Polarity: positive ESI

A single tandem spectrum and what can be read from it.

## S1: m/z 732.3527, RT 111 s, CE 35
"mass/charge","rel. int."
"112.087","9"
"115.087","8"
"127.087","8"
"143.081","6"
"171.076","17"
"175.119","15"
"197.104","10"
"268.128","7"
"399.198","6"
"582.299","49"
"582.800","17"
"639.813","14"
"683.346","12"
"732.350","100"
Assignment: Fragments with one fitting formula: 171.076 C7H11N2O3+, 143.081 C6H11N2O2+, 127.087 C6H11N2O+, 115.087 C5H11N2O+, 112.087 C5H10N3+. No formula scored well. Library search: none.
